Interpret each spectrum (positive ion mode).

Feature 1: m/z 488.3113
69.925 55
156.886 60
196.935 56
215.272 65
279.242 68
366.951 69
445.269 999 C21H43NaO6P+
488.310 571 precursor
-> Tentatively the lipid LPE O-18:1 (C23H48NO6P, [M+Na]+). Estimated probability 0.51. The spectrum may be mixed. tR 5.4 min. CE 23.

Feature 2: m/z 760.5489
184.073 999 C5H15NO4P+
239.095 68
299.061 214
300.062 93
301.058 117
355.069 95
357.068 74
359.029 55
361.026 51
415.038 57
417.036 66
429.089 69
430.088 78
431.086 111
503.108 58
505.106 133
742.536 64 C41H77NO8P+
760.538 118
-> C41H79NO9P+; most likely C41H78NO9P as [M+H]+. No structure assigned. Likely class: Glycerophospholipids. Estimated probability 0.82. The spectrum may be mixed. tR 5.8 min. CE 23.

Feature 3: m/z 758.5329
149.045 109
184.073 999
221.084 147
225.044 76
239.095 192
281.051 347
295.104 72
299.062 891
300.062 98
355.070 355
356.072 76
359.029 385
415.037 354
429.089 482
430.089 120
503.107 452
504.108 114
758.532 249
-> No formula scored well. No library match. The spectrum may be mixed. tR 5.8 min. CE 23.

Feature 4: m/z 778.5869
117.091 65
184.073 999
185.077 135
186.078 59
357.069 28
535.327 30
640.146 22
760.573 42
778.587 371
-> Tentatively the lipid PC 34:1;O (C42H82NO9P, [M+H]+). The selected precursor is its M+2 isotope peak. Estimated probability 0.55. The spectrum may be mixed. tR 6.0 min. CE 23.

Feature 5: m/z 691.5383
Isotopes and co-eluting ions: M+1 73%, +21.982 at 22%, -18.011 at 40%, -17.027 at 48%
184.073 999 C5H15NO4P+
200.249 26
275.237 28
400.354 30
498.672 28
608.830 25
611.030 26
612.412 28
691.537 122 precursor
-> C37H76N2O7P+; most likely C37H75N2O7P as [M+H]+. No structure assigned. Estimated probability 0.74. tR 6.2 min. CE 23.

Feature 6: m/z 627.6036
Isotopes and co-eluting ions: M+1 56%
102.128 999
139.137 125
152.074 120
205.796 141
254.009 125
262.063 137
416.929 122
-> Tentative formulas, best first: C38H79N2O4+ (score 0.38, explains 44%). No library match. tR 6.2 min. CE 23.

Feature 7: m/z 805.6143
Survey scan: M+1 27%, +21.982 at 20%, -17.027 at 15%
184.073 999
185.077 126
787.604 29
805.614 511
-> Tentatively the lipid PC 36:1;O (C44H86NO9P, [M+H]+). The selected precursor is its M+1 isotope peak. Estimated probability 0.78. tR 6.2 min. CE 23.

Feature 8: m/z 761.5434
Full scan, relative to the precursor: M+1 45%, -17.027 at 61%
184.073 999 C5H15NO4P+
185.077 133
299.062 183
300.063 200 C12H15NO6P+
301.059 227
356.070 125
361.026 84
417.035 119
430.090 93
431.088 98
432.087 108
504.108 89
505.105 109
506.109 123
575.503 148 C37H67O4+
576.505 745
620.532 273
701.490 78
-> Tentatively the lipid PC 32:3;O (C40H74NO9P, [M+NH4]+). Estimated probability 0.58. tR 6.5 min. CE 23.

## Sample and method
Organism or sample type: Homo sapiens
Instrument: Thermo Orbitrap Exploris 240
Preparation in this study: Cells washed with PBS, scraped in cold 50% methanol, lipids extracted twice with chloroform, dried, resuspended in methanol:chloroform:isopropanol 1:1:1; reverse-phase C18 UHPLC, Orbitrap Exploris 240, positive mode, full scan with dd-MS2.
Run details: strain: HFF-hTERT fibroblasts; material: cultured fibroblast cells; time: 48 hours post infection; treatment: mock infection; infection status: Uninfected
Project: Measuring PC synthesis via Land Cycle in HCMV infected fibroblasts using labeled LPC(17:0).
